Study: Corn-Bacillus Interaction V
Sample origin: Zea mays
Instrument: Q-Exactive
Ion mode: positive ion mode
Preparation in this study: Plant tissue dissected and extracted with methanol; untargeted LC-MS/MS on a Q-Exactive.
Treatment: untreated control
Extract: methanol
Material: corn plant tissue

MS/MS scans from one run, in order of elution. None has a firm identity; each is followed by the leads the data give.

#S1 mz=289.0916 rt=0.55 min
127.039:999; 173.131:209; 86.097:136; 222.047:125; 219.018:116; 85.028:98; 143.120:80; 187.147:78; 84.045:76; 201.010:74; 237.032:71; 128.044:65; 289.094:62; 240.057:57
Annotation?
Precursor loses C6H10O5 to 127.039. By mass alone: 86.097 C5H12N+, 85.028 C4H5O2+, 84.045 C4H6NO+.

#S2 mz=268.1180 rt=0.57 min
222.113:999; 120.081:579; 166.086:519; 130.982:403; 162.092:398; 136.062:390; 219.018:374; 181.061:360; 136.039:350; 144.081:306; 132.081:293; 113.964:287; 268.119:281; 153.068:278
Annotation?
Ion formula C13H18NO5+; adduct and structure open.

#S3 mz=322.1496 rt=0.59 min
161.071:999; 258.133:810 C12H20NO5+ loss of CH2O2 + H2O; 286.128:672 C13H20NO6+ loss of 2 H2O; 304.138:639 C13H22NO7+ loss of H2O; 276.144:350 C12H22NO6+ loss of CH2O2; 240.123:238 C12H18NO4+ loss of CH6O4; 86.097:208 C5H12N+; 322.149:149 precursor; 287.132:140; 259.137:129; 305.142:124; 166.050:123 C8H8NO3+; 111.044:91 C6H7O2+; 164.107:90 C10H14NO+
Annotation?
Ion C13H24NO8+, likely [M+H]+ of C13H23NO8; structure open.

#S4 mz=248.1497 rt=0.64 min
202.144:999 C10H20NO3+ loss of CH2O2; 248.149:392 precursor; 188.128:382 C9H18NO3+ loss of C2H4O2; 230.981:372; 205.029:213; 125.000:210; 244.997:186; 186.991:182; 142.123:174 C8H16NO+; 116.071:163 C5H10NO2+; 158.118:161 C8H16NO2+ loss of C3H6O3; 203.147:139; 102.055:135 C4H8NO2+; 212.971:124
What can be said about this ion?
Ion C11H22NO5+, likely [M+H]+ of C11H21NO5; structure open.

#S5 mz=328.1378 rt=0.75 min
310.128:999 C15H20NO6+ loss of H2O; 264.123:996 C14H18NO4+ loss of CH2O2 + H2O; 179.034:897 C9H7O4+; 292.118:396 C15H18NO5+ loss of 2 H2O; 311.131:245; 273.940:239; 120.081:217 C8H10N+; 265.126:213; 166.087:191 C9H12NO2+; 246.113:170 C14H16NO3+ loss of CH6O4; 282.132:167; 86.097:142 C5H12N+; 132.082:142; 180.090:119
Annotation?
Tentative composition C15H22NO7+.

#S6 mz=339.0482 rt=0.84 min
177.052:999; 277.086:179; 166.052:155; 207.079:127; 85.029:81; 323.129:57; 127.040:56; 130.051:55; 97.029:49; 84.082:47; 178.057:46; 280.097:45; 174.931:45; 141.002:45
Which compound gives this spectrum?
Tentative composition C16H12NaO7+.

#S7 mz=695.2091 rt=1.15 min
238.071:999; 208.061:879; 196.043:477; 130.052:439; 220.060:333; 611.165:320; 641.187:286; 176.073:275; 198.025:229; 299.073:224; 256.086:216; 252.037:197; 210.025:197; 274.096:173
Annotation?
No annotation.

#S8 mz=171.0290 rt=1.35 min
139.003:999; 111.008:668 C5H3O3+ loss of C2H4O2; 148.977:217; 89.071:217; 157.013:127 C6H5O5+ loss of CH2; 150.014:120; 129.018:120 C5H5O4+ loss of C2H2O; 130.966:102; 140.006:84; 122.019:62; 125.023:49 C6H5O3+ loss of CH2O2; 112.011:49; 88.953:48; 125.961:43
Annotation?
Ion C7H7O5+, likely [M+H]+ of C7H6O5; structure open.
Ranked candidates for C7H6O5 [M+H]+: methyl 2-(2,5-dioxofuran-3-yl)acetate, COC(=O)CC1=CC(=O)OC1=O, p=0.35; something else, p=0.65

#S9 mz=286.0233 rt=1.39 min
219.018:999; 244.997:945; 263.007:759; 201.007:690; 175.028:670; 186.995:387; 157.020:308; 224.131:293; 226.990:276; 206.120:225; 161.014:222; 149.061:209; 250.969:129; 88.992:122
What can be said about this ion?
No confident match or formula.

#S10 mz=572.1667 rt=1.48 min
265.082:999 C12H13N2O5+; 308.091:805; 179.049:795; 162.022:475 C5H8NO3S+; 166.050:444 C8H8NO3+; 76.022:357 C2H6NS+; 233.062:185; 266.089:146; 144.013:120 CH6NO7+; 130.051:57 C5H8NO3+; 291.068:55; 308.059:54; 245.062:46; 180.055:45
Best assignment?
Tentative composition C22H30N5O11S+.

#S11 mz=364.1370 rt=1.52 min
364.137:999 precursor; 244.095:357 C12H15NNaO3+; 143.034:104 C6H7O4+; 202.086:100 C12H12NO2+; 149.025:75; 185.045:72 C8H9O5+; 81.034:61 C5H5O+; 245.101:40; 204.124:38; 203.054:36 C8H11O6+; 158.119:35; 118.088:33; 328.119:32; 274.107:28 C15H16NO4+ loss of CH7NaO3
What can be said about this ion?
Tentative composition C16H23NNaO7+.

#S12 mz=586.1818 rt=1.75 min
279.097:999 C13H15N2O5+; 193.061:260 C9H9N2O3+; 87.044:234 C4H7O2+; 308.089:190; 280.101:163; 179.051:161 C8H9N3S+•; 166.052:120; 184.172:110; 162.024:80; 202.109:40; 233.061:35; 84.082:29; 284.189:28; 279.052:27
Identity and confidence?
Tentative composition C23H32N5O11S+.

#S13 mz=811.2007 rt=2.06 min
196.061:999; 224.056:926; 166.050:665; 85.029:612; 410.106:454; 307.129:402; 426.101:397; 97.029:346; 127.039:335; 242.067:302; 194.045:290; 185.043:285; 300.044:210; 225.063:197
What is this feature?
By mass alone: 97.029 C5H5O2+, 85.029 C4H5O2+.

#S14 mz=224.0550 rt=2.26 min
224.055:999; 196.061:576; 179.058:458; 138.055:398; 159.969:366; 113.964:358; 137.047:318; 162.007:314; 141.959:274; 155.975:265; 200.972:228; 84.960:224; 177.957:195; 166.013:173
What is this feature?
Tentative composition C10H10NO5+.

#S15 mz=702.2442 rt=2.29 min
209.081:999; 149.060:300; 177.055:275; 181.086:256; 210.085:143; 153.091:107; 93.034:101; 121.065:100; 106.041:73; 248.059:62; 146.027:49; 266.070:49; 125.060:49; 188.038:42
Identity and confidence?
Unknown.
